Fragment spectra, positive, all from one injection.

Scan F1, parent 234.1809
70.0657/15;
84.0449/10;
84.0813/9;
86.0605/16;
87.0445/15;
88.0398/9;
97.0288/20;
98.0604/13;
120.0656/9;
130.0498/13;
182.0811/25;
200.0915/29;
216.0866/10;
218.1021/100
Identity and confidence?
Tentative composition C10H24N3O3+. This ion alone may not settle the call. Much of the strong signal is not assigned to this ion. Eluted at 0.3 min.

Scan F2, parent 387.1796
54.9678/5;
58.0587/5;
60.0815/16;
64.9715/5;
74.0970/27;
85.0289/100 = C4H5O2+;
105.0701/21 = C8H9+;
171.1499/7;
175.0634/6;
230.9421/7;
273.2446/6;
277.3409/7;
291.1175/9
Which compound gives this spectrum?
Tentative composition C22H27O6+. Eluted at 4.5 min.

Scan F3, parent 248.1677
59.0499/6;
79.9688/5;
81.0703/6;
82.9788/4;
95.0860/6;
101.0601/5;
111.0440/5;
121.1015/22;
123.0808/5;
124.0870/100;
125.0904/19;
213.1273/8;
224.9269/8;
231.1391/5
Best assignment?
Ion formula C12H26NO2S+; adduct and structure open. A better scan would help confirm this. Eluted at 3.6 min.

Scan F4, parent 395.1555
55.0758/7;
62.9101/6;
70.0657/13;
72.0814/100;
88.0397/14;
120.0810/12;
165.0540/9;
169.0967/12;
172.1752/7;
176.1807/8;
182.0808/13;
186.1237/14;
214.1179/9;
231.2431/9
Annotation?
Low-mass fragments fit 120.0810 C8H10N+, 88.0397 C3H6NO2+, 72.0814 C4H10N+. Eluted at 1.2 min.

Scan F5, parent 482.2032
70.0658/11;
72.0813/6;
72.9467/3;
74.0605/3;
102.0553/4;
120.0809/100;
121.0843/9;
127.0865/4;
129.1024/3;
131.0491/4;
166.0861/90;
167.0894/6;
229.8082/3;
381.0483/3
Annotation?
Low-mass fragments fit 120.0809 C8H10N+, 72.0813 C4H10N+. Often a marker: 120.0809 (phenylalanine immonium); isomers are possible. Eluted at 0.5 min.

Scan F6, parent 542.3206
60.0815/7 = C3H10N+;
86.0969/18 = C5H12N+;
89.0601/12;
91.8877/9;
104.1073/100 = C5H14NO+;
146.9819/9 = C2H5NaO4P+;
184.0733/56;
190.0360/7;
265.9053/8;
273.7593/7;
290.6852/8;
291.8104/9;
294.2440/8 = C18H32NO2+;
415.3632/7
Best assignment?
Likely formula C26H50NO7P ([M+Na]+, ion C26H50NNaO7P+). Likely class: Glycerophospholipids. This ion alone may not settle the call. Eluted at 5.2 min.

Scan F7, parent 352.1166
56.0503/14 = C3H6N+;
84.0449/18 = C4H6NO+;
86.0969/10 = C5H12N+;
88.0220/20 = C3H6NS+;
88.0397/9 = C3H6NO2+;
119.0275/9 = C3H7N2OS+;
130.0499/18 = C5H8NO3+;
134.0270/100 = C4H8NO2S+;
134.0447/15 = C4H8NO4+;
151.0389/10 = C8H7O3+;
158.0446/8 = C6H8NO4+ (C6H14N2O3S lost);
179.0338/22 = C9H7O4+ (C3H15N3O3S lost);
196.0603/9 = C9H10NO4+ (C3H12N2O3S lost);
223.0744/37 = C7H15N2O4S+ (C5H7NO3 lost)
Which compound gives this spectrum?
Likely formula C12H21N3O7S ([M+H]+, ion C12H22N3O7S+). Likely class: Carboxylic acids and derivatives. A better scan would help confirm this. Eluted at 0.3 min.
Possible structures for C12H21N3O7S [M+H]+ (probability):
  NC(CCC(=O)NC(CCSCC(N)C(=O)O)C(=O)O)C(=O)O (in silico), p=10%
  none of these, p=90%

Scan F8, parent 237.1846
59.0499/42 = C3H7O+ (C12H18O lost);
81.0704/13 = C6H9+ (C9H16O2 lost);
90.9770/17;
105.0337/100 = C7H5O+ (C8H20O lost);
109.1017/9 = C8H13+ (C7H12O2 lost);
133.1012/8 = C10H13+ (C5H12O2 lost);
137.0957/13 = C9H13O+ (C6H12O lost);
151.1116/10 = C10H15O+ (C5H10O lost);
163.0751/87;
172.9772/33;
175.9226/8;
190.9880/10;
196.0270/8;
237.1849/9 = C15H25O2+ precursor
Annotation?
Likely formula C15H24O2 ([M+H]+, ion C15H25O2+). A better scan would help confirm this. Eluted at 4.6 min.

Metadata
Source: Homo sapiens
Instrument: Q Exactive
Study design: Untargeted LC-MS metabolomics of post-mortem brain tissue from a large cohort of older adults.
Material: brain tissue
Dataset: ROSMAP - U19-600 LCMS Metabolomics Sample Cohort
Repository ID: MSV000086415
